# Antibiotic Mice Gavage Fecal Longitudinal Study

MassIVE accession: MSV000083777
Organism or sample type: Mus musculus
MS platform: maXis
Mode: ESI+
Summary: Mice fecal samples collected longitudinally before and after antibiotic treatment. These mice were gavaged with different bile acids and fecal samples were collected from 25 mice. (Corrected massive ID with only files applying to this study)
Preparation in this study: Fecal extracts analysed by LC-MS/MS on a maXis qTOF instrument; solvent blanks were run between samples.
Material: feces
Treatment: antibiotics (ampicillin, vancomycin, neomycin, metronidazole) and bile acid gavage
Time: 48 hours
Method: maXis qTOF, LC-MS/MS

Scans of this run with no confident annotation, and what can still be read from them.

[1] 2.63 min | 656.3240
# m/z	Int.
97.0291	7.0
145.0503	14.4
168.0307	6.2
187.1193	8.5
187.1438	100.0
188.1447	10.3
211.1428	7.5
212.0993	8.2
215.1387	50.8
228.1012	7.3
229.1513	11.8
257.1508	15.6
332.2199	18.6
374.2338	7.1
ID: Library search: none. No formula scored well. Precursor loses C12H20O10 to 332.2199. By mass alone: 97.0291 C5H5O2+.

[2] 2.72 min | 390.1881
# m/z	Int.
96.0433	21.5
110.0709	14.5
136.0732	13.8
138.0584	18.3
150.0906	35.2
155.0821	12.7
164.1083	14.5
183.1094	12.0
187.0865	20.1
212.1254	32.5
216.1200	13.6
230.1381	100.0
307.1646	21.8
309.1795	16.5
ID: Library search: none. No formula scored well.

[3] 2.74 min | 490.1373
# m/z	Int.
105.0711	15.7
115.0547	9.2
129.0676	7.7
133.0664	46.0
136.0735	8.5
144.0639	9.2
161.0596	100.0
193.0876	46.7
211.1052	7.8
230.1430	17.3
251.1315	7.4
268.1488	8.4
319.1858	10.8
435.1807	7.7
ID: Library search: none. No formula scored well. By mass alone: 115.0547 C9H7+.

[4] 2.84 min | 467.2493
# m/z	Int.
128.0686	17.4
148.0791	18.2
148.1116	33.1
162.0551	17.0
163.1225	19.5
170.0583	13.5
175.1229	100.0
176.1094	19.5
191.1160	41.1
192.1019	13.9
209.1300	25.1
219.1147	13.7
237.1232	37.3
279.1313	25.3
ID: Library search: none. No formula scored well. By mass alone: 163.1225 C10H15N2+, 148.1116 C10H14N+.

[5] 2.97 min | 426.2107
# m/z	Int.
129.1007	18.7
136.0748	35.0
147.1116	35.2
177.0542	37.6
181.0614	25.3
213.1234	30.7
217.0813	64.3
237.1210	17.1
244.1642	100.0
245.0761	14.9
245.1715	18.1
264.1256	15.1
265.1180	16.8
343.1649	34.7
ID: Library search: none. No formula scored well. By mass alone: 147.1116 C6H15N2O2+.

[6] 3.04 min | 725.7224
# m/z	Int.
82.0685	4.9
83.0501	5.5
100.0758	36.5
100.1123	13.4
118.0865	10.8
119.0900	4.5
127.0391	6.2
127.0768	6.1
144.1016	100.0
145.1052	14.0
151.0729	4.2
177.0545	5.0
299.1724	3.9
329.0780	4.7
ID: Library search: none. No formula scored well. By mass alone: 127.0391 C6H7O3+, 118.0865 C5H12NO2+, 100.1123 C6H14N+, 100.0758 C5H10NO+.

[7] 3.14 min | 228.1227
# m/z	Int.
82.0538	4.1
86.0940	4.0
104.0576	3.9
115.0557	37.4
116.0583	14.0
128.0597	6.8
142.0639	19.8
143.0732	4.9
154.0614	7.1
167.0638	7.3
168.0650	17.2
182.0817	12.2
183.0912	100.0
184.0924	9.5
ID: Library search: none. No formula scored well. Precursor loses C2H6O to 182.0817.

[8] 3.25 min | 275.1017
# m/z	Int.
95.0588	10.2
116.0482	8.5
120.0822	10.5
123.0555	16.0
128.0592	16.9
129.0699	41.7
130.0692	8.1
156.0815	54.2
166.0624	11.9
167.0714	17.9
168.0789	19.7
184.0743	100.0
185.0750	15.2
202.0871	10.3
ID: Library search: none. No formula scored well. By mass alone: 129.0699 C10H9+.

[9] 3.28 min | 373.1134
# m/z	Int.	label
84.0820	9.0
105.0337	100.0	C7H5O+
110.0711	12.9
120.0824	6.3
132.0836	6.1
141.0183	11.2	C6H5O4+
148.0564	6.4
152.0701	7.9
158.0995	5.4
163.1203	5.5
175.0922	5.7
179.0704	8.5	C10H11O3+
194.0947	5.2
211.1482	5.1
ID: Tentatively O=C(OCC(O)COC1OC(C(=O)O)C(O)C(O)C1O)c1ccccc1 or a related isomer (C16H20O10, [M+H]+). Estimated probability 0.51.
Ranked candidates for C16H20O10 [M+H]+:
  O=C(OCC(O)COC1OC(C(=O)O)C(O)C(O)C1O)c1ccccc1, p=0.51
  something else, p=0.49

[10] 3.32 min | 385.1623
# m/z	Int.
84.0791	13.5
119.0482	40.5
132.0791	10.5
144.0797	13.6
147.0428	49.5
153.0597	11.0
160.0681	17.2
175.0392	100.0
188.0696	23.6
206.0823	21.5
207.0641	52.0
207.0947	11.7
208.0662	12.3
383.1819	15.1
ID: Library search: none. No formula scored well. By mass alone: 144.0797 C10H10N+.

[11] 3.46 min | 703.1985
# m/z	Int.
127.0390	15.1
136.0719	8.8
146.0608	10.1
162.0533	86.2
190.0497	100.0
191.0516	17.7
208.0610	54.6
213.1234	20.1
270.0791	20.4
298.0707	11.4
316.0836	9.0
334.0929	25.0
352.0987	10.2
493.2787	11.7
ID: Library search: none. Candidate ion formulas, none certain: C30H35ClF3N4O10+ (100% of fragment height). Top candidate: [M+H]+ of C30H34ClF3N4O10. If C30H35ClF3N4O10+: fragments: 146.0608 C6H9FNO2+, 136.0719 C3H10N3O3+.

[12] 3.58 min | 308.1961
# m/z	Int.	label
110.0341	6.8	C4H4N3O+
110.0491	6.8
110.0689	11.7
116.0552	6.9
117.0333	13.9	C8H5O+
119.0532	6.8
135.0446	34.3	C8H7O2+
145.0276	33.9	C9H5O2+
147.0315	8.4
153.0998	7.0
163.0381	100.0	C9H7O3+
167.0680	7.1
184.0354	6.8
220.0929	23.1
ID: C16H26N3O3+; most likely C16H25N3O3 as [M+H]+. No structure assigned. Estimated probability 0.79.
Ranked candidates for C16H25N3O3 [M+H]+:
  N-caffeoylspermidine, NCCCCNCCCNC(=O)C=Cc1ccc(O)c(O)c1, p=0.30
  NCCCNCCCCNC(=O)C=Cc1ccc(O)c(O)c1 (in silico), p=0.07
  something else, p=0.63

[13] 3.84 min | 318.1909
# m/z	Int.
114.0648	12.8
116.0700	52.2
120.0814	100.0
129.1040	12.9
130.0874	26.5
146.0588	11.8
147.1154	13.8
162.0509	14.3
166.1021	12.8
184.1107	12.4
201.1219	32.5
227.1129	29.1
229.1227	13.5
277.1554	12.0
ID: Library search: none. No formula scored well. By mass alone: 120.0814 C8H10N+, 116.0700 C5H10NO2+, 114.0648 C4H8N3O+. Often a marker: 120.0814 (phenylalanine immonium); isomers are possible.

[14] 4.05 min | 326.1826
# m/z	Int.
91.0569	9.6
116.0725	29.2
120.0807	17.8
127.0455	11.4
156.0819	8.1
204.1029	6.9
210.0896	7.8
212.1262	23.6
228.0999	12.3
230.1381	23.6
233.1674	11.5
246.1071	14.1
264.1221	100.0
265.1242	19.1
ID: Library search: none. No formula scored well. By mass alone: 120.0807 C8H10N+. Often a marker: 120.0807 (phenylalanine immonium); isomers are possible.

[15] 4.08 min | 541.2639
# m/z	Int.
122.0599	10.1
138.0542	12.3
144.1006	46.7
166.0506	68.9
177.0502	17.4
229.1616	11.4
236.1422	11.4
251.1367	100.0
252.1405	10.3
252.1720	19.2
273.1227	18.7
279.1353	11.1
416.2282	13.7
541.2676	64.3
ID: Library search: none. No formula scored well.

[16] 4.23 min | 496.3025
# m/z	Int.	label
104.1075	12.5	C5H14NO+
120.0804	11.0	C8H10N+
124.9981	5.2
130.0465	4.2
145.0990	5.5
177.0543	4.1	C10H9O3+
184.0729	100.0	C5H15NO4P+
187.1460	4.1
199.1384	3.8
209.1124	3.9
222.1255	3.8
227.1420	4.1	C16H19O+
237.1214	4.1
462.2692	5.5
ID: Tentatively the lipid PC 15:0 (C23H46NO8P, [M+H]+). Estimated probability 0.56.

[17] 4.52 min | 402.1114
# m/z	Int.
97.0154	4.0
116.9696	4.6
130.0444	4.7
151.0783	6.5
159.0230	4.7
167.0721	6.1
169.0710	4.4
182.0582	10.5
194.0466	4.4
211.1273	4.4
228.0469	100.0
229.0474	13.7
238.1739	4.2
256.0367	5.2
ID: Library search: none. Candidate ion formulas, none certain: C19H20N3O5S+ (81% of fragment height). Top candidate: [M+H]+ of C19H19N3O5S. If C19H20N3O5S+: main product ions: 256.0367 C9H10N3O4S+, 228.0469 C13H10NOS+, 182.0582 C4H12N3O3S+.

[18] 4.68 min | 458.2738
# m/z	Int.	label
84.0451	45.5	C4H6NO+
86.0926	21.5
130.0499	100.0	C5H8NO3+
132.1028	61.6
133.1024	26.0
135.0808	25.2	C9H11O+
135.1178	57.7
148.0610	45.8	C5H10NO4+
149.1328	35.9	C11H17+
159.1186	29.6
177.1277	43.5	C12H17O+
277.2162	17.5	C18H29O2+
308.2235	18.8
389.2486	25.1
ID: The ion is C23H40NO8+. Class: Carboxylic acids and derivatives. This scan alone may not settle the call. Estimated probability 0.95.

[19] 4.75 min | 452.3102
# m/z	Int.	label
85.0107	7.9
93.0705	16.8	C7H9+
110.0725	100.0
111.0748	10.0
133.0982	10.0
144.0765	7.9	C5H10N3O2+
147.0444	10.4	C9H7O2+
156.0765	32.8	C6H10N3O2+
173.1266	10.0
177.0534	16.2	C10H9O3+
199.1369	8.0
238.1722	11.7	C18H22+•
406.3037	19.4	C23H40N3O3+ (CH2O2 lost)
452.3102	54.8	precursor
ID: C24H42N3O5+; most likely C24H41N3O5 as [M+H]+. No structure assigned. This scan alone may not settle the call. Estimated probability 0.72.

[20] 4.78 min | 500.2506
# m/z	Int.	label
116.0679	7.4
151.0755	100.0	C9H11O2+
152.0805	10.0
162.0459	7.8
165.0872	7.1
175.0760	16.8
177.0553	6.4
177.0902	10.8	C11H13O2+
191.1048	21.9
247.0945	8.1	C14H15O4+
271.1687	12.0	C18H23O2+
289.1780	21.7	C18H25O3+
309.0991	7.1
372.1907	7.4
ID: C24H38NO10+; most likely C24H34O10 as [M+NH4]+. No structure assigned. This scan alone may not settle the call. Estimated probability 0.76.

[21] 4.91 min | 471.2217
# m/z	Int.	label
121.1020	6.7
123.0199	5.6
123.0440	100.0	C7H7O2+
124.0474	8.2
147.0457	24.6
163.0726	11.5
177.0907	7.1	C11H13O2+
189.0526	5.9
249.1831	20.6	C16H25O2+
277.1799	53.9	C17H25O3+
278.1846	18.2
301.1821	10.5
342.1831	9.6
353.1713	5.8
ID: Ion formula probably C23H35O10+. This scan alone may not settle the call. Estimated probability 0.77.
Ranked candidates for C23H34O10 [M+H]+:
  CCCCCC(O)CC(=O)CCc1ccc(OC2OC(C(=O)O)C(O)C(O)C2O)c(OC)c1, p=0.17
  something else, p=0.83

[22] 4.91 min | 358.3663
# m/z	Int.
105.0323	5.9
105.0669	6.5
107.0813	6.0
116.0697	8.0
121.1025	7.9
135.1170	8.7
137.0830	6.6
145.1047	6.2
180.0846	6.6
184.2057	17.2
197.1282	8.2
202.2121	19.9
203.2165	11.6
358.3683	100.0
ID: The ion is C22H48NO2+. This scan alone may not settle the call.

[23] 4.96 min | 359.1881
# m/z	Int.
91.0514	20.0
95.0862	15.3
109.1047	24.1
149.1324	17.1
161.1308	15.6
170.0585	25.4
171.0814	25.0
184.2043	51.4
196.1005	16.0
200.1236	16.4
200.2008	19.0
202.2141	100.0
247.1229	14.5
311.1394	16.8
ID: Ion formula probably C19H24FN4O2+. This scan alone may not settle the call.

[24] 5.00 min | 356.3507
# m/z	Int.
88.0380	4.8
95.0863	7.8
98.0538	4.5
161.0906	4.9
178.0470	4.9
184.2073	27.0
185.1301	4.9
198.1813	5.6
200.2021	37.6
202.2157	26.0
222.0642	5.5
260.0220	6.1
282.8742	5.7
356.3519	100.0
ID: Ion formula probably C22H46NO2+. This scan alone may not settle the call.

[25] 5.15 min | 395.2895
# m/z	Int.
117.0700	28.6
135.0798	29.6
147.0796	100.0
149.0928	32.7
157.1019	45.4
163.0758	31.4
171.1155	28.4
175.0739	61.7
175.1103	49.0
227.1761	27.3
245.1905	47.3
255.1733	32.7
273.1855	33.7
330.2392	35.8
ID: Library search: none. No formula scored well. By mass alone: 117.0700 C9H9+.

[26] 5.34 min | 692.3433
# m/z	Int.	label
126.0210	23.5	C2H8NO3S+
132.0797	10.2	C9H10N+
159.0904	25.9
177.0537	33.6	C10H9O3+
192.0659	11.3	C10H10NO3+
260.1902	11.5
270.1211	9.7
337.2537	28.6
379.2947	14.1
462.2685	100.0
463.2735	28.6
480.2727	15.1
622.0403	9.7
653.3115	12.8
ID: Ion formula probably C36H54NO10S+. This scan alone may not settle the call. Estimated probability 0.75.

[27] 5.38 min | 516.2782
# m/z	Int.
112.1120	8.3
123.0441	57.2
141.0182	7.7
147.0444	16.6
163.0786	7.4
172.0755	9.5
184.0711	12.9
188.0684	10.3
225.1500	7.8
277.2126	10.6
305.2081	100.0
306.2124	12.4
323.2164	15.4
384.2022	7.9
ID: The ion is C25H42NO10+. This scan alone may not settle the call.

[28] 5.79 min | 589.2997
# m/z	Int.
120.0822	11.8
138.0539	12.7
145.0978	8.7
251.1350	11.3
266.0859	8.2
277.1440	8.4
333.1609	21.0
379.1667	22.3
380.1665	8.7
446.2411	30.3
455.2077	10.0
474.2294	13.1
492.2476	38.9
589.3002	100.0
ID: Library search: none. No formula scored well.

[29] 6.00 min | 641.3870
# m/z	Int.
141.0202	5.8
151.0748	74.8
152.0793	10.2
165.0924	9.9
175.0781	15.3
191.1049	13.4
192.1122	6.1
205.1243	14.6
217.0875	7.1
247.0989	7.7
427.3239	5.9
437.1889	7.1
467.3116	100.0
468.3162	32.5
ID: Ion formula probably C34H57O11+. This scan alone may not settle the call. Much of the strong signal is not assigned to this ion.
